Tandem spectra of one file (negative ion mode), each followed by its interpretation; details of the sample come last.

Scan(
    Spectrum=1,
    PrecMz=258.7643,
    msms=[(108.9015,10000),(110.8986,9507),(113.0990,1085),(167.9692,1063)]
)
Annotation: Reads as inorganic or metal-containing ion. (p = 0.65). Observed at 0.6 min. CE 35.

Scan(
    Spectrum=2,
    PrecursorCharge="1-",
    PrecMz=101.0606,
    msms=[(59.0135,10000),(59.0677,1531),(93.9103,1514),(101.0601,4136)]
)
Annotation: C5H9O2-; most likely C5H10O2 as [M-H]-. No structure assigned. (p = 0.75). Observed at 0.6 min. CE 35.
Peaks: 59.0135 C2H3O2- (C3H6 lost) | 101.0601 C5H9O2- (precursor)

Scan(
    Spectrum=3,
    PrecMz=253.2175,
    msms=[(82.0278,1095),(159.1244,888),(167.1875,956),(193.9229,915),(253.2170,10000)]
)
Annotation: Tentative composition C16H29O2-. Observed at 0.6 min. CE 35.

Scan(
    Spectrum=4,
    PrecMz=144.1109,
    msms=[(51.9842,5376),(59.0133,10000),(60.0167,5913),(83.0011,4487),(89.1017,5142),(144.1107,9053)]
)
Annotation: Ion formula C8H15O2-; adduct and structure open. The selected precursor is its M+1 isotope peak. Observed at 0.6 min. CE 35.

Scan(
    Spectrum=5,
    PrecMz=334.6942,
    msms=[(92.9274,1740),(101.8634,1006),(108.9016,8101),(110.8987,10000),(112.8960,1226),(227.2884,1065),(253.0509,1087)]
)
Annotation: Reads as inorganic or metal-containing ion. (p = 0.80). Observed at 0.6 min. CE 35.

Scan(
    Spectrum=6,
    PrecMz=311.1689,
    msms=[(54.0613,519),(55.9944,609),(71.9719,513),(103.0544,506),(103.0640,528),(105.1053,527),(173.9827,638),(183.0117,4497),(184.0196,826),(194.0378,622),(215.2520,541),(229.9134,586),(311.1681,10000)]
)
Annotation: Tentative composition C17H27O3S-. (p = 0.68). Observed at 0.6 min. CE 35.
Possible structures for C17H28O3S [M-H]- (probability): 4-undecan-3-ylbenzenesulfonic acid, CCCCCCCCC(CC)c1ccc(S(=O)(=O)O)cc1, p=0.30 | C11-LAS, CCCCCCC(CCCC)c1ccc(S(=O)(=O)O)cc1, p=0.13 | 4-undecylbenzenesulfonic acid, CCCCCCCCCCCc1ccc(S(=O)(=O)O)cc1, p=0.09 | 4-undecan-2-ylbenzenesulfonic acid, CCCCCCCCCC(C)c1ccc(S(=O)(=O)O)cc1, p=0.05 | other, p=0.43
Peaks: 103.0544 C8H7- | 183.0117 C8H7O3S- | 184.0196 C8H8O3S-• | 311.1681 C17H27O3S- (precursor)

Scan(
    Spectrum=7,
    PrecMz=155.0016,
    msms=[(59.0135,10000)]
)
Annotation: Tentative composition C3H7O5S-. The call may need more than this one scan. (p = 0.83). Observed at 0.6 min. CE 35.
Possible structures for C3H8O5S [M-H]- (probability): LLQ, O=S(=O)(O)CC(O)CO, p=0.45 | 2,2-dihydroxypropane-1-sulfonic acid, CC(O)(O)CS(=O)(=O)O, p=0.03 | other, p=0.52
Peaks: 59.0135 C2H3O2- (CH4O3S lost)

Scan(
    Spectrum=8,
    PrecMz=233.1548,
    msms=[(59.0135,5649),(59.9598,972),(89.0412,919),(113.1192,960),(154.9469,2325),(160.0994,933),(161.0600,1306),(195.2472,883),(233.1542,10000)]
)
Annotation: Ion formula C15H21O2-; adduct and structure open. A better scan would help confirm this. Observed at 0.6 min. CE 35.

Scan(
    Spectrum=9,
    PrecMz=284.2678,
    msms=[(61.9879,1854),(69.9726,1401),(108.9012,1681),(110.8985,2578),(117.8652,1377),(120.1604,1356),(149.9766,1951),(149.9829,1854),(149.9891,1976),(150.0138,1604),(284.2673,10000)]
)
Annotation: Tentative composition C18H35O2-. The selected precursor is its M+1 isotope peak. Observed at 0.6 min. CE 35.

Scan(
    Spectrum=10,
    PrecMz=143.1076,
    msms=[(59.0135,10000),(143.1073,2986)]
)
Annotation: C8H15O2-; most likely C8H16O2 as [M-H]-. No structure assigned. (p = 0.86). Observed at 0.6 min. CE 35.
Possible structures for C8H16O2 [M-H]- (probability): Hexyl acetate, CCCCCCOC(C)=O, p=0.25 | other, p=0.75
Peaks: 59.0135 C2H3O2- (C6H12 lost) | 143.1073 C8H15O2- (precursor)

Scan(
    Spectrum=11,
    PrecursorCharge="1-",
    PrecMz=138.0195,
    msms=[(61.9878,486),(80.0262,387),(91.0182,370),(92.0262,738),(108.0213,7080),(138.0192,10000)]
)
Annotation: C6H4NO3-; most likely C6H5NO3 as [M-H]-. No structure assigned. Observed at 0.6 min. CE 35.

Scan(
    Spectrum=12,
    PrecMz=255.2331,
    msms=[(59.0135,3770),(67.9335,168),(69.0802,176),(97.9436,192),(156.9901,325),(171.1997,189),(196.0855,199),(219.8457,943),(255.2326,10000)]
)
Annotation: Ion formula C16H31O2-; adduct and structure open. A better scan would help confirm this. (p = 0.96). Observed at 0.6 min. CE 35.
Possible structures for C16H32O2 [M-H]- (probability): tetradecan-2-yl acetate, CCCCCCCCCCCCC(C)OC(C)=O, p=0.08 | Tetradecyl acetate, CCCCCCCCCCCCCCOC(C)=O, p=0.05 | tetradecan-6-yl acetate, CCCCCCCCC(CCCCC)OC(C)=O, p=0.05 | tetradecan-7-yl acetate, CCCCCCCC(CCCCCC)OC(C)=O, p=0.05 | other, p=0.77
Peaks: 59.0135 C2H3O2- | 255.2326 C16H31O2- (precursor)

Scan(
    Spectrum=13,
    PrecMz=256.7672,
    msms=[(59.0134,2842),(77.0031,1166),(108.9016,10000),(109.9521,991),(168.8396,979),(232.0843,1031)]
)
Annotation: Reads as inorganic or metal-containing ion. A better scan would help confirm this. (p = 0.78) The spectrum may be mixed. Observed at 0.6 min. CE 35.

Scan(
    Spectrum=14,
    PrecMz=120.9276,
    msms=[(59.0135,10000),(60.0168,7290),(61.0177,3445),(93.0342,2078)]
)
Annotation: No annotation. The spectrum may be mixed. Observed at 0.6 min. CE 35.

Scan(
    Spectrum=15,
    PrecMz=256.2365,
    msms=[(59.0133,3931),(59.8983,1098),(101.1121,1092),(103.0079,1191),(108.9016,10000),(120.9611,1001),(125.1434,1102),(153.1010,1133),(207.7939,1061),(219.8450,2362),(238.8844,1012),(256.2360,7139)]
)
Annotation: Ion formula C16H31O2-; adduct and structure open. The selected precursor is its M+1 isotope peak. The spectrum may be mixed. Observed at 0.6 min. CE 35.

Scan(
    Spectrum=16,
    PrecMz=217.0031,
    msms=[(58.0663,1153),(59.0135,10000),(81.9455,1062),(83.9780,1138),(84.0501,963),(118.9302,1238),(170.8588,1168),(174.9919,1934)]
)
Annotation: Losses from the precursor: C2H2O to 174.9919. Ranked ion formulas (unconfirmed): C4H11O6P2- 0.16. Observed at 0.6 min. CE 35.

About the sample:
Organism or sample type: Vibrio cholerae
Mass spectrometer: Thermo Fusion Orbitrap
This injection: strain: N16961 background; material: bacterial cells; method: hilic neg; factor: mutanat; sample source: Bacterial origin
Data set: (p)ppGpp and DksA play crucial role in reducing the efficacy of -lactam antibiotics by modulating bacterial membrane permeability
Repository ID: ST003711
